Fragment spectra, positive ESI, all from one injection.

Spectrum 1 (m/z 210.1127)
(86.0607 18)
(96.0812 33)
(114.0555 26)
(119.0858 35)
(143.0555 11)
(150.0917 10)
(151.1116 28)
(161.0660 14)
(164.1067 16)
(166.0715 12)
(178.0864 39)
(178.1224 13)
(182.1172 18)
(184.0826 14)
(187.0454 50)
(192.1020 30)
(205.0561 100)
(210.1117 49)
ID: Mass differences fit H2O to 192.1020, CO to 182.1172, CH4O to 178.0864, CH2O2 to 164.1067. Best ion formula, uncertain: C11H16NO3+. Elutes at 1.7 min.

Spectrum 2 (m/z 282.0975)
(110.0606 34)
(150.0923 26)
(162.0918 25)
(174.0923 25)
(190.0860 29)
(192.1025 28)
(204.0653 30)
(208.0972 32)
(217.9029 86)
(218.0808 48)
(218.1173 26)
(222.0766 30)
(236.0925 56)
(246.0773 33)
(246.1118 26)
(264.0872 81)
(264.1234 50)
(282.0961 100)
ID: Mass differences fit H2O to 264.0872, 2 H2O to 246.0773, CH2O2 to 236.0925, C2H2O3 to 208.0972. C13H16NO6+; most likely C13H15NO6 as [M+H]+. No structure assigned. Elutes at 1.9 min.

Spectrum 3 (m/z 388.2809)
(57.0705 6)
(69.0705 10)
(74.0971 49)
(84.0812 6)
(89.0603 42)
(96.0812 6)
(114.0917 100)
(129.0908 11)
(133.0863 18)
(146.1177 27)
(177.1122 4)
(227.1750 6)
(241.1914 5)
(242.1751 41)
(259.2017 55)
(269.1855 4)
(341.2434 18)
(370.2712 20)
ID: Mass differences fit H2O to 370.2712. C19H38N3O5+; most likely C19H37N3O5 as [M+H]+. No structure assigned. Elutes at 2.8 min.

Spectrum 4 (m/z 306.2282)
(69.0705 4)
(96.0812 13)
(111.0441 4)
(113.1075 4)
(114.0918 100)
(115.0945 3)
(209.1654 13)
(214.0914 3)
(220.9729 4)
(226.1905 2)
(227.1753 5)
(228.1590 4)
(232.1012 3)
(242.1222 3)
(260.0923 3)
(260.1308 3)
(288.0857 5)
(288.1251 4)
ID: Fragments with one fitting formula: 114.0918 C6H12NO+, 96.0812 C6H10N+. Ranked ion formulas (unconfirmed): C15H32NO5+ 0.35. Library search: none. Elutes at 3.4 min.

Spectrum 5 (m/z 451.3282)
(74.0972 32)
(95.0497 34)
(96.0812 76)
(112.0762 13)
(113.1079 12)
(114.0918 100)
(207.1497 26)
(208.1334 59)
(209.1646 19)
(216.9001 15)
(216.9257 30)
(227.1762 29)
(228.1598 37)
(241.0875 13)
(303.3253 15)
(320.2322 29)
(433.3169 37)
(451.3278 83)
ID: C24H43N4O4+; most likely C24H42N4O4 as [M+H]+. No structure assigned. Elutes at 3.9 min.

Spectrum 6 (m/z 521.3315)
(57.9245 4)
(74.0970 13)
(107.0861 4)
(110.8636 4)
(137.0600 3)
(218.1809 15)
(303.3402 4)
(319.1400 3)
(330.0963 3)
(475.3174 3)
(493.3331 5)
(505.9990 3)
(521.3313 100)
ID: Best ion formula, uncertain: C25H46N4NaO6+. This ion alone may not settle the call. Elutes at 4.2 min.

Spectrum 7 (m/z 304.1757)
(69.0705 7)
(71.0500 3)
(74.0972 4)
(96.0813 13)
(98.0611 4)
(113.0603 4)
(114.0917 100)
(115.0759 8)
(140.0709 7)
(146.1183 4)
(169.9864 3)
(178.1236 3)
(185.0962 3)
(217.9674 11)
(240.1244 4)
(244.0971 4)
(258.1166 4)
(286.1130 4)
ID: Fragment formulas: 140.0709 C7H10NO2+, 115.0759 C6H11O2+, 114.0917 C6H12NO+, 98.0611 C5H8NO+, 96.0813 C6H10N+, 69.0705 C5H9+. C14H26NO6+; most likely C14H25NO6 as [M+H]+. No structure assigned. Elutes at 4.3 min.

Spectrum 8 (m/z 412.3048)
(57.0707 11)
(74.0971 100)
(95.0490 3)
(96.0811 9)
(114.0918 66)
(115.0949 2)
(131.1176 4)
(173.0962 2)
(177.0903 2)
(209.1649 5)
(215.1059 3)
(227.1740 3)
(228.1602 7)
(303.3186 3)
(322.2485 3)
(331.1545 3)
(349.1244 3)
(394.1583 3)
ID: Fragments with one fitting formula: 114.0918 C6H12NO+, 96.0811 C6H10N+, 74.0971 C4H12N+. Ranked ion formulas (unconfirmed): C23H42NO5+ 0.25. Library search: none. Elutes at 4.4 min.

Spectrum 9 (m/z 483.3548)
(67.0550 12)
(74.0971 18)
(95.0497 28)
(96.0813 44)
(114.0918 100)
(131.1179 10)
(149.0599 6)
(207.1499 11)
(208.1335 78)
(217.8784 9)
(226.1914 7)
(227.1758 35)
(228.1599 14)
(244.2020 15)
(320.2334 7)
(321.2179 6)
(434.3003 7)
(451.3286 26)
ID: C25H47N4O5+; most likely C25H46N4O5 as [M+H]+. No structure assigned. Elutes at 4.5 min.

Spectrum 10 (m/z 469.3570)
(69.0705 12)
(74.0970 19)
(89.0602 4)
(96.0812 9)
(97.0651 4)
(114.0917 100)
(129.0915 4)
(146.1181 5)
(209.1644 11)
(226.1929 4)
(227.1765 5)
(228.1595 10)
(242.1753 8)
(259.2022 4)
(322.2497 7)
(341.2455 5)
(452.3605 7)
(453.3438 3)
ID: Fragments with one fitting formula: 146.1181 C7H16NO2+, 114.0917 C6H12NO+, 96.0812 C6H10N+, 74.0970 C4H12N+, 69.0705 C5H9+. No formula scored well. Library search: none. Elutes at 4.7 min.

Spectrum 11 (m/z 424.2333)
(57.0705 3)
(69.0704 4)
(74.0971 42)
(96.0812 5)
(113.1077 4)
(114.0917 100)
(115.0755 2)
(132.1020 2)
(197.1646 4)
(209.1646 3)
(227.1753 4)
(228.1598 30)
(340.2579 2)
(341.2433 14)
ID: Best ion formula, uncertain: C22H34NO7+. This ion alone may not settle the call. Elutes at 5.5 min.

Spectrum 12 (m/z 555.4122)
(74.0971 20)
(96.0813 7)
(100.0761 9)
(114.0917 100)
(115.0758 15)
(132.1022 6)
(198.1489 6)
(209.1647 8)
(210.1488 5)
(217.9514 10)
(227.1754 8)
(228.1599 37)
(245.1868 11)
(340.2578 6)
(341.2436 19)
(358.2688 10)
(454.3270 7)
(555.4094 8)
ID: Fragment formulas: 245.1868 C12H25N2O3+, 228.1599 C12H22NO3+, 115.0758 C6H11O2+, 114.0917 C6H12NO+, 100.0761 C5H10NO+, 74.0971 C4H12N+. C29H55N4O6+; most likely C29H54N4O6 as [M+H]+. No structure assigned. Elutes at 6.0 min.
Structure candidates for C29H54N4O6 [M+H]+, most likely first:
CCCCC(=O)NCCCCCC(=O)NCCCCCC(=O)NCCCCCC(=O)NCCCCCC(=O)O (in silico) 0.16
not listed 0.84

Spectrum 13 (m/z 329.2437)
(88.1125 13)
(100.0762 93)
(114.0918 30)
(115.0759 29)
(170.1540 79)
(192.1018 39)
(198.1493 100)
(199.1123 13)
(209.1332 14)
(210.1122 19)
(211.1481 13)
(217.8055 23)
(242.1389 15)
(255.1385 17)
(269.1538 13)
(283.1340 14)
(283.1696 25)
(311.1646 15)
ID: C17H33N2O4+; most likely C17H32N2O4 as [M+H]+. No structure assigned. Elutes at 6.1 min.

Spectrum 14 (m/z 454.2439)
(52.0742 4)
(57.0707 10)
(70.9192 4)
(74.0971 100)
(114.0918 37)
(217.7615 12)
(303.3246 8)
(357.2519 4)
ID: Fragments with one fitting formula: 114.0918 C6H12NO+, 74.0971 C4H12N+. Ranked ion formulas (unconfirmed): C23H36NO8+ 0.46. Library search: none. Elutes at 6.1 min.

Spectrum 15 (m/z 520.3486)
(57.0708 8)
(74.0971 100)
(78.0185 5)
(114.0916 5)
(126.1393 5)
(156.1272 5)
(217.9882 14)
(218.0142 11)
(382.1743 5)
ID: Fragments with one fitting formula: 114.0916 C6H12NO+, 74.0971 C4H12N+. No formula scored well. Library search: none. Elutes at 6.2 min.

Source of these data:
Source given for the study: environmental samples
Mass spectrometer: Q Exactive HF
Preparation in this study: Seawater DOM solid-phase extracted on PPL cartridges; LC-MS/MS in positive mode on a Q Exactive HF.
Extract: PPL solid-phase extraction
Method: LC-MS/MS positive mode, Q Exactive HF
Setting: incubation experiment E2
Material: seawater dissolved organic matter
Title: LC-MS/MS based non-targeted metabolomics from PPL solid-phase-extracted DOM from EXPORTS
Tags: DOM, LC-MS/MS
Accession: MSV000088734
